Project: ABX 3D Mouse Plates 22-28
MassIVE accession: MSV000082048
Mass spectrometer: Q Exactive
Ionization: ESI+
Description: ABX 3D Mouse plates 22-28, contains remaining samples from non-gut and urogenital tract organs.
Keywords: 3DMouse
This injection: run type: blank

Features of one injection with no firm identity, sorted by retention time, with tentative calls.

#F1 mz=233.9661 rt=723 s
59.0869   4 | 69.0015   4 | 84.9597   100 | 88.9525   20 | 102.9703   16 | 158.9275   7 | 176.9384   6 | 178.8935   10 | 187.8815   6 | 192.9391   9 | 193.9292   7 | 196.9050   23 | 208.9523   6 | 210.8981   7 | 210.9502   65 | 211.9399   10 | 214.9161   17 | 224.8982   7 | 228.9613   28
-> Likely inorganic or metal-containing ion. Confidence 0.80.

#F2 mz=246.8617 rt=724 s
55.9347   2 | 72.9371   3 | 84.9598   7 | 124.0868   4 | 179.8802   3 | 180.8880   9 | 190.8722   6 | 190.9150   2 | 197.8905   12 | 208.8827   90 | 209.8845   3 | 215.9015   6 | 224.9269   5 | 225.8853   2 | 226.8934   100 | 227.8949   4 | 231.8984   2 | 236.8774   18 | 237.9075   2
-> Likely inorganic or metal-containing ion. Confidence 0.80.

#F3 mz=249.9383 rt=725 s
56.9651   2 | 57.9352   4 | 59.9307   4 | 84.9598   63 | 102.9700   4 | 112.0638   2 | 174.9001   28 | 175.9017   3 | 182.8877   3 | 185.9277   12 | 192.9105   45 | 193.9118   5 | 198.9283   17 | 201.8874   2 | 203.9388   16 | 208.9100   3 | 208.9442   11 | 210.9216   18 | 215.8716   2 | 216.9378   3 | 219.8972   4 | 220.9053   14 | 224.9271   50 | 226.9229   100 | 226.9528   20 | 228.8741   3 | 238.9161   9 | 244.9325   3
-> Likely inorganic or metal-containing ion. Confidence 0.80.

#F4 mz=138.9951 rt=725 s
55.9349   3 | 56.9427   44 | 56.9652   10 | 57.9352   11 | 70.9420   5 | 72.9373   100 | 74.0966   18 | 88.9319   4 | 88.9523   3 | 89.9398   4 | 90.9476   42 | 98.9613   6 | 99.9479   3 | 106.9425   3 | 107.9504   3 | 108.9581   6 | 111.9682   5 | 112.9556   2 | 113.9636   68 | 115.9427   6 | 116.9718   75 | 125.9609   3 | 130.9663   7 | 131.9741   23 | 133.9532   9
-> Likely inorganic or metal-containing ion. Confidence 0.80.

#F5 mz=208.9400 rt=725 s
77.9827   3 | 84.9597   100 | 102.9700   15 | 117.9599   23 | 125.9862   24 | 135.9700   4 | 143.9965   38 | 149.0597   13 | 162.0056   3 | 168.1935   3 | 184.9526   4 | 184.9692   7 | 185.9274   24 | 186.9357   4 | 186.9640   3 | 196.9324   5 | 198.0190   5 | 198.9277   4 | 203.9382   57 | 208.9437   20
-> Likely inorganic or metal-containing ion. Confidence 0.80.

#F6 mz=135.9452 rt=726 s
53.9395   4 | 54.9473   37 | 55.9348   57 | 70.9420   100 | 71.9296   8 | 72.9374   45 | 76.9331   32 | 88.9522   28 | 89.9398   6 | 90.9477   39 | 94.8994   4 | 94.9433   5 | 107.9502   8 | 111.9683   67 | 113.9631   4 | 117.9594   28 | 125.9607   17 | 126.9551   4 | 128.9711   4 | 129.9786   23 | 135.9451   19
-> Likely inorganic or metal-containing ion. Confidence 0.80.

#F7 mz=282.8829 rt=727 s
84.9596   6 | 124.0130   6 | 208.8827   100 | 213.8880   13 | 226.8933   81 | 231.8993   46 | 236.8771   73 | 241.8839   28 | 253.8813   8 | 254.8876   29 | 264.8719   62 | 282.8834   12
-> Likely inorganic or metal-containing ion. Confidence 0.80.

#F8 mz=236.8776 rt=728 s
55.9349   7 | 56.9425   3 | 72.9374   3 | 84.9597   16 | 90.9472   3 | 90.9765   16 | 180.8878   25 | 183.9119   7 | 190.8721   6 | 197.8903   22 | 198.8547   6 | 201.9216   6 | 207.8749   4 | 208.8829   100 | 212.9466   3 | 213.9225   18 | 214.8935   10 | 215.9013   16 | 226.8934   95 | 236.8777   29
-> Likely inorganic or metal-containing ion. Confidence 0.80.

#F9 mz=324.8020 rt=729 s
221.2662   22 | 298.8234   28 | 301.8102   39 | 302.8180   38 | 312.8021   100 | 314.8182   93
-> Likely inorganic or metal-containing ion. Confidence 0.80.

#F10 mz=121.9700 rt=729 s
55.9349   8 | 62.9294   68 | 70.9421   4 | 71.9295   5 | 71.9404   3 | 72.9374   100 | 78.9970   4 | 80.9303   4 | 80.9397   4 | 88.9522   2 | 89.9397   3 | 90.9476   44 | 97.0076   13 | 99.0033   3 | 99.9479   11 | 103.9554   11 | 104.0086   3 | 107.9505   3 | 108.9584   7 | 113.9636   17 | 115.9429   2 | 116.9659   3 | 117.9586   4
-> Likely inorganic or metal-containing ion. Confidence 0.80.

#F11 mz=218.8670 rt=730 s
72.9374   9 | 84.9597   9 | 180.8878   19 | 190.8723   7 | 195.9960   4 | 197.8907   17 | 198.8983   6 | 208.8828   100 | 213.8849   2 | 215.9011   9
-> Likely inorganic or metal-containing ion. Confidence 0.80.

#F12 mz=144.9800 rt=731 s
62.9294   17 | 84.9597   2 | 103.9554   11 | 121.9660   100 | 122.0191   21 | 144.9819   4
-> Likely inorganic or metal-containing ion. Confidence 0.80.

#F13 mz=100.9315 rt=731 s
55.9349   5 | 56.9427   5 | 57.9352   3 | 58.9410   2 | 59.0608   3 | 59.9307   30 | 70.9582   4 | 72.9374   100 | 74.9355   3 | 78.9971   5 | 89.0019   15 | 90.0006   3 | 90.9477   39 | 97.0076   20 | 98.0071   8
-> Likely inorganic or metal-containing ion. Confidence 0.80.

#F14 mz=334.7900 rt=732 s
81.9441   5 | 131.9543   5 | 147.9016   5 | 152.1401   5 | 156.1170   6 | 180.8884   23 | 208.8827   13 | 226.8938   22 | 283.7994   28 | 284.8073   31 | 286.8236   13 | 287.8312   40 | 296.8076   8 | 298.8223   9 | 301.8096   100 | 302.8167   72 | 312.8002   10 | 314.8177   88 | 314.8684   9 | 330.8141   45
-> Likely inorganic or metal-containing ion. Confidence 0.80.

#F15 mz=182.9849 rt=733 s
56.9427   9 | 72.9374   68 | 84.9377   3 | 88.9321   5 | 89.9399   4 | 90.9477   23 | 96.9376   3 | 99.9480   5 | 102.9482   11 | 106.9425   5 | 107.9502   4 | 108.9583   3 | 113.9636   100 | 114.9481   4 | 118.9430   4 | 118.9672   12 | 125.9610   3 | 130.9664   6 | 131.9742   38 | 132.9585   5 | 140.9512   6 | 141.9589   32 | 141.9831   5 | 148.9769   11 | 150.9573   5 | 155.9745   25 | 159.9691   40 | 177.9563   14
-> Likely inorganic or metal-containing ion. Confidence 0.80.

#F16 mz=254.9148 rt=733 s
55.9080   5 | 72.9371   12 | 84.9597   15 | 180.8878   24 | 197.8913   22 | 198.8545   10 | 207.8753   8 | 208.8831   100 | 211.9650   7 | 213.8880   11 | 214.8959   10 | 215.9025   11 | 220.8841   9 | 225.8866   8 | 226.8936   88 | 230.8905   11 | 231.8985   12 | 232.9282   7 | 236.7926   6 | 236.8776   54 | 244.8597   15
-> Likely inorganic or metal-containing ion. Confidence 0.80.

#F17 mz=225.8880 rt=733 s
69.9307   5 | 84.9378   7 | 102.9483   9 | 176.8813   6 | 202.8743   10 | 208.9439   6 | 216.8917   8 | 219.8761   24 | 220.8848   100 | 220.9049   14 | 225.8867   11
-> Likely inorganic or metal-containing ion. Confidence 0.80.

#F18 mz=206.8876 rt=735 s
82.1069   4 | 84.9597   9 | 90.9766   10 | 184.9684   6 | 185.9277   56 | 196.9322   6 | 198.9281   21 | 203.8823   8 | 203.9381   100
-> Likely inorganic or metal-containing ion. Confidence 0.80.

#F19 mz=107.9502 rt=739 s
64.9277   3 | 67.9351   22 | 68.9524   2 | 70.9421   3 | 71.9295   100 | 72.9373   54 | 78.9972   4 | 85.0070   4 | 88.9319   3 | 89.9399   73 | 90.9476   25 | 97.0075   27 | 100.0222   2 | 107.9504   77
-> Likely inorganic or metal-containing ion. Confidence 0.80.
